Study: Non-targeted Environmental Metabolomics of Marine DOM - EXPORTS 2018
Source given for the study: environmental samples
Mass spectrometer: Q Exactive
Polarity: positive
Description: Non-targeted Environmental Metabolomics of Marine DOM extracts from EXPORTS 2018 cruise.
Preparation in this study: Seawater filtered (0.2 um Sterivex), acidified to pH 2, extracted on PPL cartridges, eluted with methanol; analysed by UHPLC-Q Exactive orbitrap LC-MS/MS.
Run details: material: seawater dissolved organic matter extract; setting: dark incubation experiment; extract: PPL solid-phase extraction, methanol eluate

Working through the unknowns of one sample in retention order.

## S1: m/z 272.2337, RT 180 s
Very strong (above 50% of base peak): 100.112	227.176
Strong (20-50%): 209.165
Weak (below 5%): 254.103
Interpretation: Losses from the precursor: C2H7N to 227.176. Formula candidates: C14H30N3O2+ 0.83. Top candidate: [M+H]+ of C14H29N3O2. Assuming C14H30N3O2+: fragments: 227.176 C12H23N2O2+, 209.165 C12H21N2O+, 100.112 C6H14N+. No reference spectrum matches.

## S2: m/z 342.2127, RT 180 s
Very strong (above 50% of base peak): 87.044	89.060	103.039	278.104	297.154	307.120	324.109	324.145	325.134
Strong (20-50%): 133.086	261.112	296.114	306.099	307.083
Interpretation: Ion formula C14H32NO8+; adduct and structure open. This scan alone may not settle the call. Much of the strong signal is not assigned to this ion.

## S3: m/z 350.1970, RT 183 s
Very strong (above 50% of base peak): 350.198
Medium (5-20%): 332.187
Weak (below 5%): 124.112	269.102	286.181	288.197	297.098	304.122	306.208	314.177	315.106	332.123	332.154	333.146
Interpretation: Best ion formula, uncertain: C19H28NO5+.

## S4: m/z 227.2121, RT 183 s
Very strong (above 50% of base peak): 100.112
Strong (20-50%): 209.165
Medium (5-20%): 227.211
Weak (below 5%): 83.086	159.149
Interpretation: C13H27N2O+; most likely C13H26N2O as [M+H]+. No structure assigned.
Peaks:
227.211 C13H27N2O+ (precursor)
100.112 C6H14N+ loss of C7H13NO
83.086 C6H11+ loss of C7H16N2O

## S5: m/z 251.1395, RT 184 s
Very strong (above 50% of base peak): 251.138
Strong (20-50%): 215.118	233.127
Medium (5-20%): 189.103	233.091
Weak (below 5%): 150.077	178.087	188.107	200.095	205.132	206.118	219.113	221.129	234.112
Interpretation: Losses from the precursor: CH2O to 221.129, 2 H2O to 215.118. Formula: undetermined. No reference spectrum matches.

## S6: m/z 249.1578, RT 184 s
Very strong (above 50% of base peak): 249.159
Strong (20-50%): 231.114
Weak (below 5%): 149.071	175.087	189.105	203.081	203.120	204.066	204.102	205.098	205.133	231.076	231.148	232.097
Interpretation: Ion formula C12H22N2NaO2+; adduct and structure open. Another ion of the same compound would help confirm this.

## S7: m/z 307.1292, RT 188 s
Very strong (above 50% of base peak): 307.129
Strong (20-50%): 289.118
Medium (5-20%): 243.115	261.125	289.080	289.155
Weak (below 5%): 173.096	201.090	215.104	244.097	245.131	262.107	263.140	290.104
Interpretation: Best ion formula, uncertain: C15H19N2O5+.
Peaks:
307.129 C15H19N2O5+ (precursor)
290.104 C15H16NO5+ loss of NH3
289.118 C15H17N2O4+ loss of H2O
263.140 C14H19N2O3+ loss of CO2
262.107 C14H16NO4+ loss of CH3NO
261.125 C14H17N2O3+ loss of CH2O2
244.097 C14H14NO3+ loss of CH5NO2
215.104 C9H15N2O4+ loss of C6H4O
173.096 C12H13O+ loss of C3H6N2O4

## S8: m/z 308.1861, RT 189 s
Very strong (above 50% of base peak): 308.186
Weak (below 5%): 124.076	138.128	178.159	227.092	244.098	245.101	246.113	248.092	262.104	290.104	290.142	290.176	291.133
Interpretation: Best ion formula, uncertain: C17H26NO4+. This scan alone may not settle the call.

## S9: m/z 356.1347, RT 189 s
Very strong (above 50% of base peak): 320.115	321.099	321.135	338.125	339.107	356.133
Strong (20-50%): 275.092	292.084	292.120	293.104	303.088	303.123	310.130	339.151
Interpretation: Best ion formula, uncertain: C16H22NO8+.
Peaks:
356.133 C16H22NO8+ (precursor)
339.107 C16H19O8+ loss of NH3
338.125 C16H20NO7+ loss of H2O
310.130 C15H20NO6+ loss of CH2O2
303.088 C16H15O6+ loss of 2 H2O + NH3
275.092 C15H15O5+ loss of CH7NO3

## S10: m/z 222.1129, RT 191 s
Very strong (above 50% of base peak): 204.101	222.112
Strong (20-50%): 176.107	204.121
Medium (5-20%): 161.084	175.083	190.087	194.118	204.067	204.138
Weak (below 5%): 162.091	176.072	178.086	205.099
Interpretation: Best ion formula, uncertain: C12H16NO3+. This spectrum alone may not be enough to confirm it.

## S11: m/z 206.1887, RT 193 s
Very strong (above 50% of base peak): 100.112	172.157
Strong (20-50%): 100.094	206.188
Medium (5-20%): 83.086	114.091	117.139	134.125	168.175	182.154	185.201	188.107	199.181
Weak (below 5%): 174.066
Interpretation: Fragments with one fitting formula: 168.175 C11H22N+, 100.112 C6H14N+, 83.086 C6H11+. Formula: undetermined. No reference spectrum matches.

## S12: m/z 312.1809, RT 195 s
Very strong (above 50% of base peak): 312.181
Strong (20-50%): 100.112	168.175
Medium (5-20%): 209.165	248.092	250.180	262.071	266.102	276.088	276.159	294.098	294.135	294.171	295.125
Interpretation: Best ion formula, uncertain: C16H26NO5+. This scan alone may not settle the call.
Peaks:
312.181 C16H26NO5+ (precursor)
294.171 C16H24NO4+ loss of H2O
276.159 C16H22NO3+ loss of 2 H2O
250.180 C15H24NO2+ loss of CH2O3
168.175 C11H22N+ loss of C5H4O5
100.112 C6H14N+

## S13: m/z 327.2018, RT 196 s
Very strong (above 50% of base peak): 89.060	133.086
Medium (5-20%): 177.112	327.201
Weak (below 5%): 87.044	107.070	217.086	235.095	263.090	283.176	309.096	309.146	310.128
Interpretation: Likely heptaethylene glycol, OCCOCCOCCOCCOCCOCCOCCO or a close isomer (C14H30O8, [M+H]+).
Peaks:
327.201 C14H31O8+ (precursor)
177.112 C8H17O4+ loss of C6H14O4
133.086 C6H13O3+ loss of C8H18O5
89.060 C4H9O2+
Candidates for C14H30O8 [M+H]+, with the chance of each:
heptaethylene glycol, OCCOCCOCCOCCOCCOCCOCCO: 14%
none of these: 86%

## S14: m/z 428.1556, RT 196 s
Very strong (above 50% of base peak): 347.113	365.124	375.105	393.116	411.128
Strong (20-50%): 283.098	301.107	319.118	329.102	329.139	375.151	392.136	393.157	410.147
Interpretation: C19H26NO10+; most likely C19H22O10 as [M+NH4]+. No structure assigned.
Peaks:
411.128 C19H23O10+ loss of NH3
365.124 C18H21O8+ loss of CH5NO2
347.113 C18H19O7+ loss of CH7NO3
329.102 C18H17O6+ loss of CH9NO4
319.118 C17H19O6+ loss of C2H7NO4
301.107 C17H17O5+ loss of C2H9NO5
283.098 C17H15O4+ loss of C2H11NO6

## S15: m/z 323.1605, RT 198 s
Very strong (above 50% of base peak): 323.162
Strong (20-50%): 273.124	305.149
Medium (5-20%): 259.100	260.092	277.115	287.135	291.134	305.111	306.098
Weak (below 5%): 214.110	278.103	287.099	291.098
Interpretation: Best ion formula, uncertain: C16H23N2O5+.
Peaks:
323.162 C16H23N2O5+ (precursor)
305.149 C16H21N2O4+ loss of H2O
291.134 C15H19N2O4+ loss of CH4O
278.103 C14H16NO5+ loss of C2H7N
273.124 C15H17N2O3+ loss of CH6O2
260.092 C14H14NO4+ loss of C2H9NO

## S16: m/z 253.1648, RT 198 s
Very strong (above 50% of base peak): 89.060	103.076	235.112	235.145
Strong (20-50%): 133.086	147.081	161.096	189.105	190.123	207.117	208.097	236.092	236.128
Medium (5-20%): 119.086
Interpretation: Fragments with one fitting formula: 133.086 C6H13O3+, 103.076 C5H11O2+, 89.060 C4H9O2+. Possible markers: 133.086 (polyethylene glycol unit), 89.060 (polyethylene glycol unit). Formula: undetermined. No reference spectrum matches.

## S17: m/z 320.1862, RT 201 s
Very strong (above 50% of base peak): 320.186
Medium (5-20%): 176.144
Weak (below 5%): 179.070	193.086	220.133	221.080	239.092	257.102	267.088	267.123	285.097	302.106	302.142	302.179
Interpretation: Best ion formula, uncertain: C18H26NO4+. This scan alone may not settle the call.
Peaks:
320.186 C18H26NO4+ (precursor)
221.080 C12H13O4+ loss of C6H13N
220.133 C13H18NO2+ loss of C5H8O2
193.086 C11H13O3+ loss of C7H13NO
179.070 C10H11O3+ loss of C8H15NO
176.144 C12H18N+ loss of C6H8O4

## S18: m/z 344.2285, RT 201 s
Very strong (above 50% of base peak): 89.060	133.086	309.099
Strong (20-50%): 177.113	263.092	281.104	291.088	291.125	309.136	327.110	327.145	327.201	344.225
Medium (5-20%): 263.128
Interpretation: Likely heptaethylene glycol, OCCOCCOCCOCCOCCOCCOCCO or a close isomer (C14H30O8, [M+NH4]+).

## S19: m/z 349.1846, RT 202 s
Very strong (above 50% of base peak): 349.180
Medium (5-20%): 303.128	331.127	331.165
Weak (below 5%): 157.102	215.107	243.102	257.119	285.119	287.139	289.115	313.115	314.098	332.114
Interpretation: Fragments with one fitting formula: 157.102 C12H13+. Formula: undetermined. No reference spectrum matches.

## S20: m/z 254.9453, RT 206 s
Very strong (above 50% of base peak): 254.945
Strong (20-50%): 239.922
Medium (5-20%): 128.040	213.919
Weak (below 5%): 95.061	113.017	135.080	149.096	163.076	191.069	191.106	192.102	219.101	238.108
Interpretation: Formula: undetermined. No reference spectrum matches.

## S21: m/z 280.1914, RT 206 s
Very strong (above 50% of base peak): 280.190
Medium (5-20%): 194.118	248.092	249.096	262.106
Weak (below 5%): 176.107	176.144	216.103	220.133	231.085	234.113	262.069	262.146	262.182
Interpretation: Best ion formula, uncertain: C16H26NO3+.

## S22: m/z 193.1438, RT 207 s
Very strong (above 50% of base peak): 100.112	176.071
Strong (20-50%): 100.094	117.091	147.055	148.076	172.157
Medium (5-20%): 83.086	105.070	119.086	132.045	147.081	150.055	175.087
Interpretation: Fragments with one fitting formula: 117.091 C6H13O2+, 100.112 C6H14N+. Formula: undetermined. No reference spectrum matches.

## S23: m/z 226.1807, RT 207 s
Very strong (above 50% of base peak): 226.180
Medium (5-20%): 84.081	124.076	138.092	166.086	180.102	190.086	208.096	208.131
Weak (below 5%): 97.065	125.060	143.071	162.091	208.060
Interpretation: Best ion formula, uncertain: C13H24NO2+. This spectrum alone may not be enough to confirm it.

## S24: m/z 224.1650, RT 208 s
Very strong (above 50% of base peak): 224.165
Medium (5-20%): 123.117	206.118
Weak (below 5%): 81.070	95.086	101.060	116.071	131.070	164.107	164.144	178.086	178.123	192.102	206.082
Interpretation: Best ion formula, uncertain: C13H22NO2+.
Peaks:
224.165 C13H22NO2+ (precursor)
178.123 C11H16NO+ loss of C2H6O
164.144 C11H18N+ loss of C2H4O2
164.107 C10H14NO+ loss of C3H8O
123.117 C9H15+ loss of C4H7NO2
116.071 C5H10NO2+ loss of C8H12
101.060 C5H9O2+ loss of C8H13N
95.086 C7H11+ loss of C6H11NO2
81.070 C6H9+ loss of C7H13NO2

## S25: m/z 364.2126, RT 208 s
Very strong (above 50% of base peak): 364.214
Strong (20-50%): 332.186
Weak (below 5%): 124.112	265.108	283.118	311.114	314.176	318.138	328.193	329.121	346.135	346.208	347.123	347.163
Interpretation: C20H30NO5+; most likely C20H29NO5 as [M+H]+. No structure assigned.
Peaks:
364.214 C20H30NO5+ (precursor)
332.186 C19H26NO4+ loss of CH4O
314.176 C19H24NO3+ loss of CH6O2
265.108 C14H17O5+ loss of C6H13N
124.112 C8H14N+

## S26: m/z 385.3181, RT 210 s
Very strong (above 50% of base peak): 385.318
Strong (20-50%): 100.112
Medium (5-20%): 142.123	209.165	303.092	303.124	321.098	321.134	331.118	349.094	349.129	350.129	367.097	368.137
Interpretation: Ion formula C20H41N4O3+; adduct and structure open. This scan alone may not settle the call.

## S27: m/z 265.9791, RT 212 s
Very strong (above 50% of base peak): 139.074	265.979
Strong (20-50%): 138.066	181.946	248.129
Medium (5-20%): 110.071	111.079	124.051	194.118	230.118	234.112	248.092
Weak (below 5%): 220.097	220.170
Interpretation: Formula: undetermined. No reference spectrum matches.

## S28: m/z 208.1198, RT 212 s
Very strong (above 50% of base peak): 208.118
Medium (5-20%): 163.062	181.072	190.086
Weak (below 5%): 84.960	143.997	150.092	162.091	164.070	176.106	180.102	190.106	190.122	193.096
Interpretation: Best ion formula, uncertain: C9H14N5O+. This spectrum alone may not be enough to confirm it.

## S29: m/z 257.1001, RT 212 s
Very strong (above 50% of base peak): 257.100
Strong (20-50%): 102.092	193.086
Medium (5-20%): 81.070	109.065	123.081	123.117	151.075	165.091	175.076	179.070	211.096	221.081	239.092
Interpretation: Fragments with one fitting formula: 102.092 C5H12NO+, 81.070 C6H9+. Formula: undetermined. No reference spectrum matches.
